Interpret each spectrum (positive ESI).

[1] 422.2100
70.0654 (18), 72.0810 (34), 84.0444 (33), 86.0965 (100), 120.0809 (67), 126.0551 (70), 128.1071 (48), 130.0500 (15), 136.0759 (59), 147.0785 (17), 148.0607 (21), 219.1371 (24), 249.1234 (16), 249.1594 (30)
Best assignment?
Small ions: 130.0500 C5H8NO3+, 120.0809 C8H10N+, 86.0965 C5H12N+, 84.0444 C4H6NO+, 72.0810 C4H10N+, 70.0654 C4H8N+. Commonly read as 120.0809 (phenylalanine immonium), 86.0965 (leucine or isoleucine immonium), 84.0444 (glutamate or glutamine fragment), though other structures fit. Formula candidates: C21H32N3O4S+, score 0.13. Observed at 66 s.

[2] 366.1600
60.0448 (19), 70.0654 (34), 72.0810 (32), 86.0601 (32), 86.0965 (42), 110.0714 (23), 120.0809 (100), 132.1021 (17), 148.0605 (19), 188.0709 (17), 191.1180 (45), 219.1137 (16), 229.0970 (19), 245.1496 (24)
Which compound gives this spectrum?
Small ions: 120.0809 C8H10N+, 86.0965 C5H12N+, 86.0601 C4H8NO+, 72.0810 C4H10N+, 70.0654 C4H8N+, 60.0448 C2H6NO+. Commonly read as 120.0809 (phenylalanine immonium), 86.0965 (leucine or isoleucine immonium), 70.0654 (proline immonium), though other structures fit. Observed at 66 s.

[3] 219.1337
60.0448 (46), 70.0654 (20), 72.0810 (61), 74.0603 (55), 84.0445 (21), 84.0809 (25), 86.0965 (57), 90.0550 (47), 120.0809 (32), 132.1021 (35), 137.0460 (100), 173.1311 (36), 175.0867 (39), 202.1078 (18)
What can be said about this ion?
C9H19N2O4+; most likely C9H18N2O4 as [M+H]+. No structure assigned. Class: Carboxylic acids and derivatives. Confidence 0.99. Observed at 66 s.
Peak formulas, by exact mass: 202.1078: C9H16NO4+ (NH3 lost); 132.1021: C6H14NO2+ (C3H5NO2 lost); 120.0809: C8H10N+ (CH9NO4 lost); 90.0550: C3H8NO2+; 86.0965: C5H12N+; 84.0809: C5H10N+; 84.0445: C4H6NO+; 74.0603: C3H8NO+; 72.0810: C4H10N+; 70.0654: C4H8N+; 60.0448: C2H6NO+

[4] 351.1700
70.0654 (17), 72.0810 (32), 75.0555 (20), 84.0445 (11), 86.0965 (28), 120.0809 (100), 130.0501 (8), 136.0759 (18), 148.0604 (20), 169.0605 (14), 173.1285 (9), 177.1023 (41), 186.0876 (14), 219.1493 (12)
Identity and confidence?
Small ions: 169.0605 C7H9N2O3+, 130.0501 C5H8NO3+, 120.0809 C8H10N+, 86.0965 C5H12N+, 84.0445 C4H6NO+, 75.0555 C2H7N2O+, 72.0810 C4H10N+, 70.0654 C4H8N+. Commonly read as 120.0809 (phenylalanine immonium), 86.0965 (leucine or isoleucine immonium), 70.0654 (proline immonium), though other structures fit. Observed at 66 s.

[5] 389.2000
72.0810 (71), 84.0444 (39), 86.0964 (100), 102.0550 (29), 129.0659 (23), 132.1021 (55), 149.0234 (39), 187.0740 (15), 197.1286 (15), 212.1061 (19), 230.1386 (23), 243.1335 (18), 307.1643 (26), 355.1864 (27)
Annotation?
Ion formula probably C16H29N4O7+. This scan alone may not settle the call. Confidence 0.68. Observed at 68 s.
Peak formulas, by exact mass: 243.1335: C11H19N2O4+; 230.1386: C11H20NO4+; 212.1061: C14H14NO+; 197.1286: C10H17N2O2+; 187.0740: C10H9N3O+•; 149.0234: C8H5O3+; 132.1021: C6H14NO2+; 129.0659: C5H9N2O2+; 102.0550: C4H8NO2+; 86.0964: C5H12N+; 84.0444: C4H6NO+; 72.0810: C4H10N+

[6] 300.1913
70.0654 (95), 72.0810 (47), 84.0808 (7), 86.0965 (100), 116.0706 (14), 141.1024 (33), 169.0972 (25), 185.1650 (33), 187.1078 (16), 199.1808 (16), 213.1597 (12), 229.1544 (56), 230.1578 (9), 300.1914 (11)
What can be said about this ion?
Tentatively Ala-Pro-Ile, CCC(C)C(NC(=O)C1CCCN1C(=O)C(C)N)C(=O)O or a related isomer (C14H25N3O4, [M+H]+). Class: Carboxylic acids and derivatives. Confidence 0.51. Observed at 70 s.
Chance of each structure for C14H25N3O4 [M+H]+: Ala-Pro-Ile, CCC(C)C(NC(=O)C1CCCN1C(=O)C(C)N)C(=O)O, p=0.11; Ala-Pro-Leu, CC(C)CC(NC(=O)C1CCCN1C(=O)C(C)N)C(=O)O, p=0.05; not listed, p=0.84
Peak formulas, by exact mass: 300.1914: C14H26N3O4+ precursor; 229.1544: C11H21N2O3+ (C3H5NO lost); 213.1597: C11H21N2O2+ (C3H5NO2 lost); 199.1808: C11H23N2O+; 187.1078: C8H15N2O3+; 185.1650: C10H21N2O+; 169.0972: C8H13N2O2+; 141.1024: C7H13N2O+; 116.0706: C5H10NO2+; 86.0965: C5H12N+; 84.0808: C5H10N+; 72.0810: C4H10N+; 70.0654: C4H8N+

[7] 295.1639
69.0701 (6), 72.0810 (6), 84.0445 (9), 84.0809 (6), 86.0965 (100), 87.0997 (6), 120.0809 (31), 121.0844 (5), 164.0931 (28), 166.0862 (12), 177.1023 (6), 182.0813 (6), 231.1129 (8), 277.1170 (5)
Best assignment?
[M+H]+ of C15H22N2O4; probably H-Leu-Tyr-OH, CC(C)CC(N)C(=O)NC(Cc1ccc(O)cc1)C(=O)O or a near isomer. Confidence 0.86. Observed at 71 s.
Chance of each structure for C15H22N2O4 [M+H]+: Ile-Tyr, CCC(C)C(N)C(=O)NC(Cc1ccc(O)cc1)C(=O)O, p=0.27; H-Leu-Tyr-OH, CC(C)CC(N)C(=O)NC(Cc1ccc(O)cc1)C(=O)O, p=0.11; not listed, p=0.62
Peak formulas, by exact mass: 231.1129: C13H15N2O2+ (C2H8O2 lost); 182.0813: C9H12NO3+; 177.1023: C10H13N2O+; 166.0862: C9H12NO2+; 120.0809: C8H10N+; 86.0965: C5H12N+; 84.0809: C5H10N+; 84.0445: C4H6NO+; 72.0810: C4H10N+; 69.0701: C5H9+

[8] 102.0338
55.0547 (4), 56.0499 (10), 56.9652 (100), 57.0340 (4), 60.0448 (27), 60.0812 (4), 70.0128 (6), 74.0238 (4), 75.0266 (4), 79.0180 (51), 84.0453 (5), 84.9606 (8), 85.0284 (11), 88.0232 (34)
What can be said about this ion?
Unassigned. Observed at 71 s.

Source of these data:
Source: Mus musculus
Mass spectrometer: Q Exactive
Sample metadata: genotype: Ldlr knockout; health: healthy; material: feces; method: RPLC positive mode Q Exactive; treatment: air (control); medium: high-fat diet; time: age 13 weeks
Study: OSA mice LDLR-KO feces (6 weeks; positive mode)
